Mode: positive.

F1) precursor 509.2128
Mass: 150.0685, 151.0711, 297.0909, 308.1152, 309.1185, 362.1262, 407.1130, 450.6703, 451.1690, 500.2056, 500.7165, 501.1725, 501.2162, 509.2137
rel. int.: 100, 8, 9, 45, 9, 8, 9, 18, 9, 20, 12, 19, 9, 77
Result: Ranked ion formulas (unconfirmed): C24H33N2O10+, score 0.14. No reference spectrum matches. Elutes at 134 s.

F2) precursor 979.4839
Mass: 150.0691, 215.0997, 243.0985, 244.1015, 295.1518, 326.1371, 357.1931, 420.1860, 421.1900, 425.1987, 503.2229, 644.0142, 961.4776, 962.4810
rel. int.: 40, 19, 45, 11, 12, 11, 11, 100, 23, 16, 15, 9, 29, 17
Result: Ion formula probably C48H67N8O14+. (p = 0.51). Elutes at 134 s.

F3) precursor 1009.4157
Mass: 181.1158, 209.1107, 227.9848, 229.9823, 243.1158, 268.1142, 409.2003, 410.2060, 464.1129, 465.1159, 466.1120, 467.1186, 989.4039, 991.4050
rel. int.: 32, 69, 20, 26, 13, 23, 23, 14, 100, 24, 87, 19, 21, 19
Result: Neutral losses: H2O to 991.4050, HF to 989.4039. Formula: undetermined. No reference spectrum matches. Elutes at 185 s.

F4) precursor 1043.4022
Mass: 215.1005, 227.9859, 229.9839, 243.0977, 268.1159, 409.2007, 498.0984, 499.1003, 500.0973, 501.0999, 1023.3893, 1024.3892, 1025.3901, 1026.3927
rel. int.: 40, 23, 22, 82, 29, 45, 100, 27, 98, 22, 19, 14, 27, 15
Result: Neutral losses: H2O to 1025.3901, HF to 1023.3893. Formula: undetermined. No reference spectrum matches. Elutes at 187 s.

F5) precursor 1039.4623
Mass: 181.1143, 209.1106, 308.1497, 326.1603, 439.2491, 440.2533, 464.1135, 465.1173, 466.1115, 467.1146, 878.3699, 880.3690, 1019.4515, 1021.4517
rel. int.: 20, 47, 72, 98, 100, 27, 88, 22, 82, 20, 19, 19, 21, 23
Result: Neutral losses: H2O to 1021.4517, HF to 1019.4515. Formula: undetermined. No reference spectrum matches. Elutes at 204 s.

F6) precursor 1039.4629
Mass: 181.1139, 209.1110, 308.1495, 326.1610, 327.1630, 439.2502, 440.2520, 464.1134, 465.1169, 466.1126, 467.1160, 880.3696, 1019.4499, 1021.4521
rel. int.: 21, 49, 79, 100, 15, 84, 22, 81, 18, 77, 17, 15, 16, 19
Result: Neutral losses: H2O to 1021.4521, HF to 1019.4499. Formula: undetermined. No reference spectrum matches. Elutes at 206 s.

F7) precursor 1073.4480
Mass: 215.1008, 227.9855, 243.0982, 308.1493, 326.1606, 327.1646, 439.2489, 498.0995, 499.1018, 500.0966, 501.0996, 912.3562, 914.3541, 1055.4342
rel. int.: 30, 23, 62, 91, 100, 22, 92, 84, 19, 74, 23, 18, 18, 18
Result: Neutral losses: H2O to 1055.4342. Formula: undetermined. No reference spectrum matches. Elutes at 212 s.

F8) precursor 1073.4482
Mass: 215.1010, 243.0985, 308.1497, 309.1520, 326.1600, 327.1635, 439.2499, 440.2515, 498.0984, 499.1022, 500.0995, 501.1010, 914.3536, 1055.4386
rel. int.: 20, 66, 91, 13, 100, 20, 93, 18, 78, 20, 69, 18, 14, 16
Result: Neutral losses: H2O to 1055.4386. Formula: undetermined. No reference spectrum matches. Elutes at 214 s.

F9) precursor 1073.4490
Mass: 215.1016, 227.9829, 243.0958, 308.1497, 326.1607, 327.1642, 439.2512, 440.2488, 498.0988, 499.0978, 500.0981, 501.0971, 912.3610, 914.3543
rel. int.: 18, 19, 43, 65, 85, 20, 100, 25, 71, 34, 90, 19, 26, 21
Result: Formula: undetermined. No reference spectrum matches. Elutes at 216 s.

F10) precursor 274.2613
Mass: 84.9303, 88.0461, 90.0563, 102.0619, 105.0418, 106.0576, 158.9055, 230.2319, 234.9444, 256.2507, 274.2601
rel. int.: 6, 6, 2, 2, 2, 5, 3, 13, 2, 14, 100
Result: Neutral losses: H2O to 256.2507. Formula: undetermined. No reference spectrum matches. Elutes at 217 s.

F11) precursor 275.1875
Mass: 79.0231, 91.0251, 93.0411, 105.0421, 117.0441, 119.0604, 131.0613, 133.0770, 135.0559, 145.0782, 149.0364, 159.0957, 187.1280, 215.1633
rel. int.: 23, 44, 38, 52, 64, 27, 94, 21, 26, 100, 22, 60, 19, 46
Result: Neutral losses: C2H4O2 to 215.1633. Formula: undetermined. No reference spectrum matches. Elutes at 296 s.

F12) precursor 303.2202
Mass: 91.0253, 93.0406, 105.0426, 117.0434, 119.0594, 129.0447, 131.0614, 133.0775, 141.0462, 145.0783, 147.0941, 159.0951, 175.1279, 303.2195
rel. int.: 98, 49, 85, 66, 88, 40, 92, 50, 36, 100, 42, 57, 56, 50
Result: Formula: undetermined. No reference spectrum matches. Elutes at 310 s.

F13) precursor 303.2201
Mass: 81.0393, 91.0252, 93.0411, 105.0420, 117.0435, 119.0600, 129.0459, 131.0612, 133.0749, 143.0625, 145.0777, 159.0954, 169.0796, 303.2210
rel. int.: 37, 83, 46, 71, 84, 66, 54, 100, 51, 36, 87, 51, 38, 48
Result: Formula: undetermined. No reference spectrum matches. Elutes at 317 s.

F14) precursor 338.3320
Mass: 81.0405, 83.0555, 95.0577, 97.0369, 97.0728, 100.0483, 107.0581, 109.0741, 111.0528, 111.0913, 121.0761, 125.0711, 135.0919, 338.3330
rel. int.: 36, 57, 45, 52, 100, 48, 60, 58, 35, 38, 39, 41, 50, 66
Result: Formula: undetermined. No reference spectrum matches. Elutes at 483 s.

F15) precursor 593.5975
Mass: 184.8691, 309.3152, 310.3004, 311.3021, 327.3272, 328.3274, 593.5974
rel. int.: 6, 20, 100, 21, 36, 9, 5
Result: Ranked ion formulas (unconfirmed): C38H77N2O2+, score 0.52. Top candidate: [M+H]+ of C38H76N2O2. Assuming C38H77N2O2+: fragment formulas: 327.3272 C21H43O2+, 309.3152 C21H41O+. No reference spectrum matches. Elutes at 551 s.

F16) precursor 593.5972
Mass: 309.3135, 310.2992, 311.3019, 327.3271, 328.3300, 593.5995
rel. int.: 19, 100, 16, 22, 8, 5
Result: Ranked ion formulas (unconfirmed): C38H77N2O2+, score 0.72. Top candidate: [M+H]+ of C38H76N2O2. Assuming C38H77N2O2+: assigned ions: 327.3271 C21H43O2+, 309.3135 C21H41O+. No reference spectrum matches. Elutes at 555 s.

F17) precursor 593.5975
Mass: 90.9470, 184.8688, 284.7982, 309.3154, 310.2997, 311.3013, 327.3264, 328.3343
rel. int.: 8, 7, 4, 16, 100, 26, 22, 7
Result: Ranked ion formulas (unconfirmed): C38H77N2O2+, score 0.19. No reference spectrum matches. Elutes at 556 s.

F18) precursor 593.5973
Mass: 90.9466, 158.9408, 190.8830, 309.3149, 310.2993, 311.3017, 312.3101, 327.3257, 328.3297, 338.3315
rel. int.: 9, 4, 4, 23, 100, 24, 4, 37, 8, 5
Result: Ranked ion formulas (unconfirmed): C38H77N2O2+, score 0.40. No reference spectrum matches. Elutes at 557 s.

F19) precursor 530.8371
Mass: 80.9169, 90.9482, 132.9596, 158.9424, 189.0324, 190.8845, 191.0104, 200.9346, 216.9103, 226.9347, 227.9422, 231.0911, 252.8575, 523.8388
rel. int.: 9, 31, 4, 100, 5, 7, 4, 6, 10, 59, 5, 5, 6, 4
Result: Reads as inorganic or metal-containing ion. (p = 0.80). Elutes at 580 s.

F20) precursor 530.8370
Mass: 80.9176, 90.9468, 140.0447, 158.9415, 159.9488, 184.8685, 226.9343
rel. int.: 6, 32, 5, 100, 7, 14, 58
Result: Reads as inorganic or metal-containing ion. (p = 0.80). Elutes at 583 s.

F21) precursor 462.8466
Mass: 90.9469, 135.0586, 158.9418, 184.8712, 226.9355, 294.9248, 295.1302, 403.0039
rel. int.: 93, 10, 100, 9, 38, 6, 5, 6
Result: Reads as inorganic or metal-containing ion. (p = 0.80). Elutes at 583 s.

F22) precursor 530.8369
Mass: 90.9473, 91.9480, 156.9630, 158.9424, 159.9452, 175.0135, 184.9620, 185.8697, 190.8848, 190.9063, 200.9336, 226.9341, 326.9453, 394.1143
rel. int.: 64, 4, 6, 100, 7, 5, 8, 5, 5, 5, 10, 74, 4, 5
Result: Reads as inorganic or metal-containing ion. (p = 0.80). Elutes at 584 s.

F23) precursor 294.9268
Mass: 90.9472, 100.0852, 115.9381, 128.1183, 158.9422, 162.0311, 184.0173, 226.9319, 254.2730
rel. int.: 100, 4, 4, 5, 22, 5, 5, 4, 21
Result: Reads as inorganic or metal-containing ion. (p = 0.80). Elutes at 587 s.

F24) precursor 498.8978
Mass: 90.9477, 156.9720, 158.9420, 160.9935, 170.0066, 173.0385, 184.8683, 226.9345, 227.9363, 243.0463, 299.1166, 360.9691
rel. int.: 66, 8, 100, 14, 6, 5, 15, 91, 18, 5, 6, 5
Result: Reads as inorganic or metal-containing ion. (p = 0.80). Elutes at 591 s.

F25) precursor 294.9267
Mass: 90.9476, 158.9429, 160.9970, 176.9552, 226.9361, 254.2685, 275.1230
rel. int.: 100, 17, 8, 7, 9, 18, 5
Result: Reads as inorganic or metal-containing ion. (p = 0.80). Elutes at 592 s.

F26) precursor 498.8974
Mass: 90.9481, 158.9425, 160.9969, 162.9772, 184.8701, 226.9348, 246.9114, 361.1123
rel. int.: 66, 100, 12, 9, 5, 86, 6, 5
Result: Reads as inorganic or metal-containing ion. (p = 0.80). Elutes at 592 s.

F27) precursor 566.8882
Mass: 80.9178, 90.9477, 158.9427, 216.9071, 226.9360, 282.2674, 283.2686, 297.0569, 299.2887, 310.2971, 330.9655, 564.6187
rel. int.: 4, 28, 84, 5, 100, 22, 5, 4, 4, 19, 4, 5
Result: Reads as inorganic or metal-containing ion. (p = 0.80). Elutes at 593 s.

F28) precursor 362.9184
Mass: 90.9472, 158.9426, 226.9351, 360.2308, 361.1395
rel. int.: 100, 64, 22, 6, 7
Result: Reads as inorganic or metal-containing ion. (p = 0.80). Elutes at 594 s.

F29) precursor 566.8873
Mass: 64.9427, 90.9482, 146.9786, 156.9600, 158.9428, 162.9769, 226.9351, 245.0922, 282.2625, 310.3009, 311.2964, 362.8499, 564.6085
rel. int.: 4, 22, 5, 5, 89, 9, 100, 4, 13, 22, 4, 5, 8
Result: Reads as inorganic or metal-containing ion. (p = 0.80). Elutes at 595 s.

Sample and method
Sample origin: Cyanobacteria
MS platform: maXis
Preparation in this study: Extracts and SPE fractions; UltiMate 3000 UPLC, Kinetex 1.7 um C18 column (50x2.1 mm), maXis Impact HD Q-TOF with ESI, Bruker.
Method: C18 reversed phase, ESI, maXis Q-TOF
Project: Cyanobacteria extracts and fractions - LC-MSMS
Tags: Cyanobacteria
Accession: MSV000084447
